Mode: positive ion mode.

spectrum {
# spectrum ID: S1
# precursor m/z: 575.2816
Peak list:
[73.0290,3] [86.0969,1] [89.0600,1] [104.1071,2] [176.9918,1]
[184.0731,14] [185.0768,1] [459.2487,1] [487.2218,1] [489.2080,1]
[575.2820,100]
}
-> Small ions: 104.1071 C5H14NO+, 89.0600 C4H9O2+, 86.0969 C5H12N+, 73.0290 C3H5O2+. RT = 15.8 min

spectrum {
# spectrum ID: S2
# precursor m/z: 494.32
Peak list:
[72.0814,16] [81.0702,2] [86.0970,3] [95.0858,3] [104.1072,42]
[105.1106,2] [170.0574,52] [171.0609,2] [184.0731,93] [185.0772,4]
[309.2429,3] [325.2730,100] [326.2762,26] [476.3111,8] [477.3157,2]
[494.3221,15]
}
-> Small ions: 104.1072 C5H14NO+, 72.0814 C4H10N+. Often a marker: 104.1072 (choline); isomers are possible. RT = 15.9 min

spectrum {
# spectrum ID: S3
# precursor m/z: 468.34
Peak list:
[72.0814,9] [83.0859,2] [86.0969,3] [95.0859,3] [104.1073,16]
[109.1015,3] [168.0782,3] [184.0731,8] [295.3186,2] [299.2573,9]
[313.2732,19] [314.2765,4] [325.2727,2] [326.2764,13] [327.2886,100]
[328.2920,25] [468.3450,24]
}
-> Small ions: 104.1073 C5H14NO+, 72.0814 C4H10N+. Often a marker: 104.1073 (choline); isomers are possible. RT = 16.0 min

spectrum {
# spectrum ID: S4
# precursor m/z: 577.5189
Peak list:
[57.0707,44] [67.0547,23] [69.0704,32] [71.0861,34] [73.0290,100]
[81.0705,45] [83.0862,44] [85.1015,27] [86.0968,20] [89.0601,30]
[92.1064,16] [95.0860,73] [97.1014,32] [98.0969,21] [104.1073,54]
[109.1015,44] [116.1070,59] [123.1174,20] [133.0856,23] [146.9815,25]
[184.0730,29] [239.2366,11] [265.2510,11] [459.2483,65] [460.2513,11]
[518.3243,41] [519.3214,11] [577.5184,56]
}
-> Small ions: 123.1174 C9H15+, 109.1015 C8H13+, 104.1073 C5H14NO+, 98.0969 C6H12N+, 97.1014 C7H13+, 95.0860 C7H11+, 89.0601 C4H9O2+, 86.0968 C5H12N+, 85.1015 C6H13+, 83.0862 C6H11+, 81.0705 C6H9+, 73.0290 C3H5O2+, 71.0861 C5H11+, 69.0704 C5H9+, 67.0547 C5H7+, 57.0707 C4H9+. Often a marker: 104.1073 (choline), 89.0601 (polyethylene glycol unit); isomers are possible. RT = 15.8 min

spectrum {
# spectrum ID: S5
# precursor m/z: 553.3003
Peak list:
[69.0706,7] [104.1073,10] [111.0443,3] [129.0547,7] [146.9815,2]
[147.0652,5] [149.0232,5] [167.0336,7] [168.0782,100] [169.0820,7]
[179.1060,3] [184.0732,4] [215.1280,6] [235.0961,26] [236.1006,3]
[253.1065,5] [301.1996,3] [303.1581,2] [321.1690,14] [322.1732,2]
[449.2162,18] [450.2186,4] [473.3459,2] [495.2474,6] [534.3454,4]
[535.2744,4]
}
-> Small ions: 129.0547 C6H9O3+, 104.1073 C5H14NO+, 69.0706 C5H9+. RT = 15.8 min

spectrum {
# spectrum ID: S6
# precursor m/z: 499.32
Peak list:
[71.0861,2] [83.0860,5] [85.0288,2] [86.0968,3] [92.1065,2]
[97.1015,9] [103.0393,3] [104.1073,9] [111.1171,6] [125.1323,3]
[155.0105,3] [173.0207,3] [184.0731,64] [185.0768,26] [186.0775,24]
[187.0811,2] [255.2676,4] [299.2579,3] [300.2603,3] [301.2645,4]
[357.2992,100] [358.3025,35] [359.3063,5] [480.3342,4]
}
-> Small ions: 111.1171 C8H15+, 104.1073 C5H14NO+, 97.1015 C7H13+. RT = 15.8 min

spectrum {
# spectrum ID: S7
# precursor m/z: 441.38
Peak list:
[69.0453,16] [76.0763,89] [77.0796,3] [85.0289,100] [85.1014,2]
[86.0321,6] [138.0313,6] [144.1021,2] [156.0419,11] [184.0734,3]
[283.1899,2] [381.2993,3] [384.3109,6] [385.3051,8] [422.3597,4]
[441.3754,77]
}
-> Small ions: 85.0289 C4H5O2+, 76.0763 C3H10NO+, 69.0453 C3H5N2+. RT = 15.9 min

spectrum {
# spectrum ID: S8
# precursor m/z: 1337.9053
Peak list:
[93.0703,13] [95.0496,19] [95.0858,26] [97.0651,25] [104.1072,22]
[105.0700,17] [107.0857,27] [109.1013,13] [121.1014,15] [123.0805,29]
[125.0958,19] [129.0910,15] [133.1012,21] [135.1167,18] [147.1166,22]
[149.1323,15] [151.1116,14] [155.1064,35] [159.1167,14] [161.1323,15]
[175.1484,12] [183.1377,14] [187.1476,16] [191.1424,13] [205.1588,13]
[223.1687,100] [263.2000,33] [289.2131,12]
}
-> Small ions: 161.1323 C12H17+, 159.1167 C12H15+, 149.1323 C11H17+, 147.1166 C11H15+, 135.1167 C10H15+, 133.1012 C10H13+, 123.0805 C8H11O+, 121.1014 C9H13+, 109.1013 C8H13+, 107.0857 C8H11+, 105.0700 C8H9+, 104.1072 C5H14NO+, 97.0651 C6H9O+, 95.0858 C7H11+, 95.0496 C6H7O+, 93.0703 C7H9+. Often a marker: 104.1072 (choline); isomers are possible. RT = 15.9 min

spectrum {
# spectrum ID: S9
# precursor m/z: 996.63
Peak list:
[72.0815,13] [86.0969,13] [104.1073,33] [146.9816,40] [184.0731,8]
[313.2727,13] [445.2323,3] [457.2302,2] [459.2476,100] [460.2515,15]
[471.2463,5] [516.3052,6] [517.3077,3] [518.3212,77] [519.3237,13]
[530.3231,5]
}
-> Small ions: 104.1073 C5H14NO+, 86.0969 C5H12N+, 72.0815 C4H10N+. Often a marker: 104.1073 (choline); isomers are possible. RT = 15.8 min

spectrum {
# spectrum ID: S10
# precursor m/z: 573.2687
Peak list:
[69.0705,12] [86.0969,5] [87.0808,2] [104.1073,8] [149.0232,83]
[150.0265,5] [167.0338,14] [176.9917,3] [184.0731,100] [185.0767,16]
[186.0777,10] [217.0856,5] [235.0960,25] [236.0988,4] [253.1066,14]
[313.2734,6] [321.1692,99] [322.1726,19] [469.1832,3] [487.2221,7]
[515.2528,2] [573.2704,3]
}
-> Small ions: 104.1073 C5H14NO+, 86.0969 C5H12N+, 69.0705 C5H9+. RT = 16.0 min

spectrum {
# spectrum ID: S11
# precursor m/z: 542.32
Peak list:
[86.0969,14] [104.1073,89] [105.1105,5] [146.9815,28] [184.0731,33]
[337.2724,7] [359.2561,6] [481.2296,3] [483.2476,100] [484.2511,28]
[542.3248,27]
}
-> Small ions: 104.1073 C5H14NO+, 86.0969 C5H12N+. Often a marker: 104.1073 (choline); isomers are possible. RT = 16.1 min

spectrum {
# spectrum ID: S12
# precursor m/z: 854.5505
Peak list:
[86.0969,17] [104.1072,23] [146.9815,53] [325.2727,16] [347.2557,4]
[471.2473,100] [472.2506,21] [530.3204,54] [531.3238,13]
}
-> Small ions: 104.1072 C5H14NO+, 86.0969 C5H12N+. Often a marker: 104.1072 (choline), 86.0969 (leucine or isoleucine immonium); isomers are possible. RT = 15.9 min

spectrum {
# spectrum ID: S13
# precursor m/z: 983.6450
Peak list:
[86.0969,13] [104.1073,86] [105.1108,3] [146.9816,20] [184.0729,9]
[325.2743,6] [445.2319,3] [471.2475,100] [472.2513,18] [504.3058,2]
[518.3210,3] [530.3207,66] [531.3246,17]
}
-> Small ions: 104.1073 C5H14NO+, 86.0969 C5H12N+. Often a marker: 104.1073 (choline); isomers are possible. RT = 16.0 min

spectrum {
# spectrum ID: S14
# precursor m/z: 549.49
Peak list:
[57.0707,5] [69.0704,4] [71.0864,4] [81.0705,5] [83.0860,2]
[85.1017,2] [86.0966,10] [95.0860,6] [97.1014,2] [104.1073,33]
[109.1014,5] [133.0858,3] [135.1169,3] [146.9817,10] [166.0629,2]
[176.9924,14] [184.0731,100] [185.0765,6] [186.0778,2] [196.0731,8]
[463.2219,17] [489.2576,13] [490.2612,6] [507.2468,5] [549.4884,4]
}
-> Small ions: 104.1073 C5H14NO+, 95.0860 C7H11+, 86.0966 C5H12N+, 81.0705 C6H9+, 57.0707 C4H9+. Often a marker: 104.1073 (choline); isomers are possible. RT = 15.9 min

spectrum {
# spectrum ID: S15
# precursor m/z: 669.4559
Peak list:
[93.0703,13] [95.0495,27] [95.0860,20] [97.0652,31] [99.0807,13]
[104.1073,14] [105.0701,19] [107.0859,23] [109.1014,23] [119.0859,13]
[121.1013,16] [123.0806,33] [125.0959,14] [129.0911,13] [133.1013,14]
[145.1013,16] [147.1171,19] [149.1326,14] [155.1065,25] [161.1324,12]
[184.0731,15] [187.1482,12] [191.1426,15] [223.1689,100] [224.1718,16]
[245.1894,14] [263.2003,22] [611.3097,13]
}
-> Small ions: 161.1324 C12H17+, 149.1326 C11H17+, 147.1171 C11H15+, 145.1013 C11H13+, 133.1013 C10H13+, 129.0911 C7H13O2+, 123.0806 C8H11O+, 121.1013 C9H13+, 119.0859 C9H11+, 109.1014 C8H13+, 107.0859 C8H11+, 105.0701 C8H9+, 104.1073 C5H14NO+, 99.0807 C6H11O+, 97.0652 C6H9O+, 95.0860 C7H11+, 95.0495 C6H7O+, 93.0703 C7H9+. RT = 15.8 min

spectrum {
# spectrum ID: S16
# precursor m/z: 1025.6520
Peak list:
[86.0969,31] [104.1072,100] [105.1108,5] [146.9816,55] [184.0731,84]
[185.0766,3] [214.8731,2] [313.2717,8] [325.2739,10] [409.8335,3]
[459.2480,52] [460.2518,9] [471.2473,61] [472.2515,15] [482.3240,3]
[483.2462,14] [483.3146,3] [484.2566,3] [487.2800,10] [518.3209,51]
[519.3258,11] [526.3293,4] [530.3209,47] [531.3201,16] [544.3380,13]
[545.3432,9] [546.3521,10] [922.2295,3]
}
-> Small ions: 104.1072 C5H14NO+, 86.0969 C5H12N+. Often a marker: 104.1072 (choline); isomers are possible. RT = 15.8 min

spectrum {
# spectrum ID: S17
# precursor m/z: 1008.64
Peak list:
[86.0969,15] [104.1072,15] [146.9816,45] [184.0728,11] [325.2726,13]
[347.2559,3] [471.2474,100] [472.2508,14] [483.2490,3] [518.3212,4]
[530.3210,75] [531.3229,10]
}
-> Small ions: 104.1072 C5H14NO+, 86.0969 C5H12N+. Often a marker: 104.1072 (choline); isomers are possible. RT = 15.8 min

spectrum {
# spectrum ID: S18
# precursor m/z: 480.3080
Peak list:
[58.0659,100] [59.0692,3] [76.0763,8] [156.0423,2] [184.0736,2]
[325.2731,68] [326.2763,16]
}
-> Small ions: 76.0763 C3H10NO+, 58.0659 C3H8N+. RT = 15.8 min

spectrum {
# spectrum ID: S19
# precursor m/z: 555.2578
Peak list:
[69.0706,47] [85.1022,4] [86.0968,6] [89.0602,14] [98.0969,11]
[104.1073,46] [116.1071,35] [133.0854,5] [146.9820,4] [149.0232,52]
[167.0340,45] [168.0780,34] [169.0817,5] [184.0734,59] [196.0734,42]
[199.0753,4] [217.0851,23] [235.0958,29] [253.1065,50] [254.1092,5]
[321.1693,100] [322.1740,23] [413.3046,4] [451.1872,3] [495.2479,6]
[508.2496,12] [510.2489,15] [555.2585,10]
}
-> Small ions: 116.1071 C6H14NO+, 104.1073 C5H14NO+, 98.0969 C6H12N+, 89.0602 C4H9O2+, 86.0968 C5H12N+, 69.0706 C5H9+. Often a marker: 104.1073 (choline); isomers are possible. RT = 16.0 min

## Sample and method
Organism: Theonella swinhoei
Acquired on: Q Exactive
Preparation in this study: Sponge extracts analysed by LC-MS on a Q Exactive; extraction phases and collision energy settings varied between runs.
Sample: material: sponge tissue
Data set: Theonella swinhoei (white chemotype)
